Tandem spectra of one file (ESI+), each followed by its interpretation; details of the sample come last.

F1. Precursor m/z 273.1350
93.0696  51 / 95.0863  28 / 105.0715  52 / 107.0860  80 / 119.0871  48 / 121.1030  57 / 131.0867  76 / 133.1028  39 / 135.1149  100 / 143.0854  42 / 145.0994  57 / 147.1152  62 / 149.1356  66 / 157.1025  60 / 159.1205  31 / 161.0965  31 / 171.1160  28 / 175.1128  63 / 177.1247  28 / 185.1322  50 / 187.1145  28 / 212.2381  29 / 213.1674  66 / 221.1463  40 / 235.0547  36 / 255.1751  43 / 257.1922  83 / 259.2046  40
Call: Fragments with one fitting formula: 143.0854 C11H11+, 107.0860 C8H11+, 95.0863 C7H11+, 93.0696 C7H9+. Retention 4.8 min.

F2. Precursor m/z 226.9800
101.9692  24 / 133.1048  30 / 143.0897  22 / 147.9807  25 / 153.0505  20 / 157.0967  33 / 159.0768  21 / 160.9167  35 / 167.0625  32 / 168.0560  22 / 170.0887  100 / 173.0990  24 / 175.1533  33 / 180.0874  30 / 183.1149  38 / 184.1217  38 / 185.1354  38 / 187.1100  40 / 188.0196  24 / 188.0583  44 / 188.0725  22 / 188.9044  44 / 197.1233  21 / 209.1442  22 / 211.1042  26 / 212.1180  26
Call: Unknown. Retention 4.8 min.

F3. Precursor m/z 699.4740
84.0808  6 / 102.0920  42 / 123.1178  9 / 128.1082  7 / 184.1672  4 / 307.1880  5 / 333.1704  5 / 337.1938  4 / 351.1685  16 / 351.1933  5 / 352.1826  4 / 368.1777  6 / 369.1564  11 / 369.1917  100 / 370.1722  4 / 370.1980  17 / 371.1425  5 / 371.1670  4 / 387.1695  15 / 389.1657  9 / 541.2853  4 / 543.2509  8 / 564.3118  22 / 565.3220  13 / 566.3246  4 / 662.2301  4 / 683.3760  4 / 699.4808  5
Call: Fragments with one fitting formula: 123.1178 C9H15+, 102.0920 C5H12NO+, 84.0808 C5H10N+. Retention 4.7 min.

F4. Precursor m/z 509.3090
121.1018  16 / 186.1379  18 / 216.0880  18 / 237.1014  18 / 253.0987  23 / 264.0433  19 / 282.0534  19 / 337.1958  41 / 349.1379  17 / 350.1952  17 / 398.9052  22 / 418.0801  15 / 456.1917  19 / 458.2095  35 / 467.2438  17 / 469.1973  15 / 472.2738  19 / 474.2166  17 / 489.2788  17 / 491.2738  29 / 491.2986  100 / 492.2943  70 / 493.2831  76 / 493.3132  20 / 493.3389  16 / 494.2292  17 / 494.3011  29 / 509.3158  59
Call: Neutral losses: H2O to 491.2986. Fragments with one fitting formula: 121.1018 C9H13+. Retention 4.8 min.

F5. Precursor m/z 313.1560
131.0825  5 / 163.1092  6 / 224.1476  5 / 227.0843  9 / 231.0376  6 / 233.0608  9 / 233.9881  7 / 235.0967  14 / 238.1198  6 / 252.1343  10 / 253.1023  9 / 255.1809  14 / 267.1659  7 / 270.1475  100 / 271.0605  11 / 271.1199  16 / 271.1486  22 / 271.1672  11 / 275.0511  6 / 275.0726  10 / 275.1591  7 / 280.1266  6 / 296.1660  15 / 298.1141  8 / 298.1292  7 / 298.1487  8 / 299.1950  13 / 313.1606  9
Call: Ion formula probably C18H21N2O3+. Retention 4.8 min.

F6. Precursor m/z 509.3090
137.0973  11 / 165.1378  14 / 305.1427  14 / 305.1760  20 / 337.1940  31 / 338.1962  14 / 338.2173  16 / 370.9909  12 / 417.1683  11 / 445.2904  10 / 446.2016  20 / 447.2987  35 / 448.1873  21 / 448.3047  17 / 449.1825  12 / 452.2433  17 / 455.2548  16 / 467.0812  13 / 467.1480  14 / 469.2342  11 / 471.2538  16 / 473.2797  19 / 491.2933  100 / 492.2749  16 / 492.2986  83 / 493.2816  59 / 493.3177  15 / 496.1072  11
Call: Ion formula probably C26H46NaO8+. Retention 4.8 min.

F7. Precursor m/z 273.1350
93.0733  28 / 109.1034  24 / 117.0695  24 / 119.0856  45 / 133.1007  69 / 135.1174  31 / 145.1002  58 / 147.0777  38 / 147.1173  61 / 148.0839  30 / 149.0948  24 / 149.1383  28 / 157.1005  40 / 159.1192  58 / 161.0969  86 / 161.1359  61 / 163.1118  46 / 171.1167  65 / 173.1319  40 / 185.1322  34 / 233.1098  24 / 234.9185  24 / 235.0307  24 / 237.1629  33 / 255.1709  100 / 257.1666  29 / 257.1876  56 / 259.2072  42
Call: Fragments with one fitting formula: 171.1167 C13H15+, 147.1173 C11H15+, 135.1174 C10H15+, 133.1007 C10H13+, 119.0856 C9H11+, 117.0695 C9H9+. Retention 4.8 min.

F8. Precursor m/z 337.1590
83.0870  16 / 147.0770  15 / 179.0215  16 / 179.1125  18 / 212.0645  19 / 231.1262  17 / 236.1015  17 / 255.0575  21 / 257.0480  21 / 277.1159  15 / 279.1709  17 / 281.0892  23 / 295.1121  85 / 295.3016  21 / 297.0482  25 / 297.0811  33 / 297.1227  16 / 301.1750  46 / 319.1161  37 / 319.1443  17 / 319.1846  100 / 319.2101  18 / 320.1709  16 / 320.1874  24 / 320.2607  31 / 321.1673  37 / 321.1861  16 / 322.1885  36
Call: Neutral losses: C3H6 to 295.1121. Fragments with one fitting formula: 147.0770 C5H11N2O3+. Retention 4.7 min.

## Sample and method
Sample origin: Lecanicillium psalliotae
MS platform: Xevo TQ MS
This injection: strain: H35; medium: white rice
Project: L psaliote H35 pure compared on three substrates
